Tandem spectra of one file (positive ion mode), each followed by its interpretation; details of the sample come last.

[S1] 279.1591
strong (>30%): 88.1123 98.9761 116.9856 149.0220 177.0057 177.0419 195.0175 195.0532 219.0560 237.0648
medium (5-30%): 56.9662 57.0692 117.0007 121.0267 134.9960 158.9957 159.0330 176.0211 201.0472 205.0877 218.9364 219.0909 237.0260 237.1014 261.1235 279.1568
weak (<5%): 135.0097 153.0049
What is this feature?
Ion formula C16H23O4+; adduct and structure open. Much of the strong signal is not assigned to this ion. tR 9.6 min.

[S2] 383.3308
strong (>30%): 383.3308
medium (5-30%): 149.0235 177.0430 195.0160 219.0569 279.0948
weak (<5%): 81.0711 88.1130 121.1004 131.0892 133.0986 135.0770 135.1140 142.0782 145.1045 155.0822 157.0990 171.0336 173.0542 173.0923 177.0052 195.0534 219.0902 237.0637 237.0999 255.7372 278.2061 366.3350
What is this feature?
Small ions: 173.0542 C6H9N2O4+, 88.1130 C5H14N+, 81.0711 C6H9+. tR 9.6 min.

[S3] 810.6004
strong (>30%): 784.5875 [C44H83NO8P+ loss of C2H2] 810.6051 [C46H85NO8P+ (precursor)]
medium (5-30%): 184.0729 [C5H15NO4P+]
weak (<5%): 124.9990 439.3778 627.5296 689.5709 689.6110 725.4966 738.6680 751.5264 784.4910
Identity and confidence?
Likely formula C46H84NO8P ([M+H]+, ion C46H85NO8P+). Likely class: Glycerophospholipids. tR 9.6 min.

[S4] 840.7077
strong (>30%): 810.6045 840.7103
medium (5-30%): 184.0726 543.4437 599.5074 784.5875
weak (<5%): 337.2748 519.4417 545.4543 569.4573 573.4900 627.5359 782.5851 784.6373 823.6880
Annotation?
Ion formula C53H94NO6+; adduct and structure open. This scan alone may not settle the call. Much of the strong signal is not assigned to this ion. tR 9.6 min.

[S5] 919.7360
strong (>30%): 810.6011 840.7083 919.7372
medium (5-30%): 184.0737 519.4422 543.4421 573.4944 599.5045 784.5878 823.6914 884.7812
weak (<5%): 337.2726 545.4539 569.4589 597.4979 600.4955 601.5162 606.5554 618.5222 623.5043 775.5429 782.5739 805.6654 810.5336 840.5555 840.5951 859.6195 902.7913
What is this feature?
Best ion formula, uncertain: C57H100NaO7+. Another ion of the same compound would help confirm this. tR 9.6 min.

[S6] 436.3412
strong (>30%): 149.0223 [C8H5O3+] 436.3441 [C26H46NO4+ (precursor)]
medium (5-30%): 113.1319 [C8H17+] 167.0328 [C8H7O4+] 279.1560 391.2845 [C24H39O4+ loss of C2H7N] 391.3036
weak (<5%): 57.0693 71.0839 88.1187 102.1305
What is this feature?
Likely formula C26H42O4 ([M+NH4]+, ion C26H46NO4+). tR 9.6 min.

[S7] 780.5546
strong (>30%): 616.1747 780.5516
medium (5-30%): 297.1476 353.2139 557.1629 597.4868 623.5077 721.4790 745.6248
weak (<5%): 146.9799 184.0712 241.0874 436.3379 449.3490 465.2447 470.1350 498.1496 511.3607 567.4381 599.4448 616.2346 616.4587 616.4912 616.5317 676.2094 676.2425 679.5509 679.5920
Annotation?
Best ion formula, uncertain: C42H80NNaO8P+. tR 9.6 min.

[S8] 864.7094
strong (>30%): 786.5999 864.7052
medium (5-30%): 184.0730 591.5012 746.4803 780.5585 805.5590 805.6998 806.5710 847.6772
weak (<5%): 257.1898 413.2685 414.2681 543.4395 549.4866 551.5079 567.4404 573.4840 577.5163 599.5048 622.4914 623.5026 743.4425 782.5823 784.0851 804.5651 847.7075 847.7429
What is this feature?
Best ion formula, uncertain: C55H94NO6+. Much of the strong signal is not assigned to this ion. tR 9.6 min.

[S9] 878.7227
strong (>30%): 786.6024 864.7099 [C55H94NO6+ loss of CH2] 878.7253 [C56H96NO6+ (precursor)]
medium (5-30%): 557.4574 [C36H61O4+] 573.4901 [C37H65O4+] 577.5202 [C37H69O4+] 591.4970 [C37H67O5+] 599.5048 [C39H67O4+] 623.5057 [C41H67O4+] 805.5576 805.6999 [C54H93O4+ loss of C2H3NO2] 806.5706 864.6520 864.7661
weak (<5%): 184.0724 337.2712 [C21H37O3+] 543.4499 578.5245 [C40H68NO+] 579.5133 [C40H67O2+] 581.4550 [C38H61O4+] 597.4853 [C39H65O4+] 605.5363 622.4921 780.5615 796.6609 [C54H86NO3+ loss of C2H10O3] 843.7712 847.6880 [C55H91O6+ loss of CH5N] 861.7347
Best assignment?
Best ion formula, uncertain: C56H96NO6+. Likely class: Glycerolipids. tR 9.7 min.

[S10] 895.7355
strong (>30%): 577.5208 578.5241 890.7223 890.7776
medium (5-30%): 569.4565 575.5028 591.4992 599.5065 [C39H67O4+] 603.5369 604.5374 617.5141 623.5037 [C39H68NaO4+] 645.4868 808.5828 860.7822 873.7019 873.7548 878.7957
weak (<5%): 337.2744 579.5331 593.4568 593.5129 855.7444 878.7146
Best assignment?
Best ion formula, uncertain: C55H100NaO7+. Another ion of the same compound would help confirm this. tR 9.7 min.

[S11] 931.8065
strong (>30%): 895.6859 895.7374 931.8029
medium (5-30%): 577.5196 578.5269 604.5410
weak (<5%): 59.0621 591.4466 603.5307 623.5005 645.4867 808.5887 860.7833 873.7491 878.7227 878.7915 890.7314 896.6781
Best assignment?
Best ion formula, uncertain: C57H107N2O7+. Another ion of the same compound would help confirm this. Much of the strong signal is not assigned to this ion. tR 9.7 min.

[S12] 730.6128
strong (>30%): 369.3513 [C27H45+] 730.6169 [C49H80NO3+ (precursor)]
medium (5-30%): 135.1169 [C10H15+] 161.1316 [C12H17+] 259.2421 [C19H31+] 367.3354 [C27H43+] 385.3499 [C27H45O+]
weak (<5%): 123.1140 133.1005 147.1165 [C11H15+] 149.1501 151.1464 184.0724 189.1614 201.1636 203.1796 213.1623 231.2041 243.2082 257.2231 287.2772 327.2346 713.5772
Best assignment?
Probably CE 22:6;O, C49H76O3, as [M+NH4]+. tR 9.7 min.

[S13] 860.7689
strong (>30%): 601.5185 [C39H69O4+] 790.6882 [C49H92NO6+ loss of C5H10] 831.7177
medium (5-30%): 184.0735 491.4103 [C31H55O4+] 493.4233 [C31H57O4+] 517.4217 [C33H57O4+] 575.5017 [C37H67O4+] 603.5370 [C39H71O4+] 773.6646 [C49H89O6+ loss of C5H13N] 831.5654 832.5737
weak (<5%): 88.1124 337.2674 519.4281 519.4498 561.4579 573.4954 579.4317 580.4446 648.5090 730.5961 759.5737 773.5105 773.6957 831.6064 831.6376 832.7252
Best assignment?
Best ion formula, uncertain: C54H102NO6+. tR 9.7 min.

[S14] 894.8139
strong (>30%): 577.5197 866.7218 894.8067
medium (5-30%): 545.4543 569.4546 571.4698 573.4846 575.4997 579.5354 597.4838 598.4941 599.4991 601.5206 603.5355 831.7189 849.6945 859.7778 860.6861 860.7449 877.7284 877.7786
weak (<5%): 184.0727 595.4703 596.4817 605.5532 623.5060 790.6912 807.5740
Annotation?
Best ion formula, uncertain: C55H108NO7+. tR 9.7 min.

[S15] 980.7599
strong (>30%): 963.7292 [C58H100NaO9+ loss of NH3]
medium (5-30%): 291.2306 655.4918 925.7853 980.7549 [C58H103NNaO9+ (precursor)]
weak (<5%): 347.2581 963.8423
What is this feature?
Best ion formula, uncertain: C58H103NNaO9+. Another ion of the same compound would help confirm this. tR 9.7 min.

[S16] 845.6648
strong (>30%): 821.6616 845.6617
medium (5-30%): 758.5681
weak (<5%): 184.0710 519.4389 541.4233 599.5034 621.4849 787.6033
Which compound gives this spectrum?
Best ion formula, uncertain: C53H90NaO6+. Another ion of the same compound would help confirm this. tR 9.7 min.

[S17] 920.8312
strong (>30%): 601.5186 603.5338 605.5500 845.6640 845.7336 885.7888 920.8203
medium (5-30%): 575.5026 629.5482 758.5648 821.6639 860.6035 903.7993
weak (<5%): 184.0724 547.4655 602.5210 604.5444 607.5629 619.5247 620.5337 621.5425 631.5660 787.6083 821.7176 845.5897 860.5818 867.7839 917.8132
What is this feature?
Ion formula C57H110NO7+; adduct and structure open. This scan alone may not settle the call. tR 9.8 min.

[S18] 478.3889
strong (>30%): 88.1127 [C5H14N+]
medium (5-30%): 413.2661 478.3902 [C29H52NO4+ (precursor)]
weak (<5%): 301.1412
What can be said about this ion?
Best ion formula, uncertain: C29H52NO4+. This scan alone may not settle the call. tR 9.8 min.

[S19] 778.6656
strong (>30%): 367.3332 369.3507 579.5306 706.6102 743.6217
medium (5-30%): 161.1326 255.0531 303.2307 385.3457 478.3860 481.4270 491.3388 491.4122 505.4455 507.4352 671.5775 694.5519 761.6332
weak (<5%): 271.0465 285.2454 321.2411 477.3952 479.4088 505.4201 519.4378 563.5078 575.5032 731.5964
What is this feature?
Precursor loses NH3 to 761.6332. Small ions: 161.1326 C12H17+. tR 9.8 min.

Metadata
Source: Mus musculus
Material: plasma
Time: 10 months
Treatment: maternal Western high-fat diet, no BPA
Study: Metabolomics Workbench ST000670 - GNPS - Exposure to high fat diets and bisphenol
Keywords: Metabolomics Workbench, ST000670, MS analysis
Accession: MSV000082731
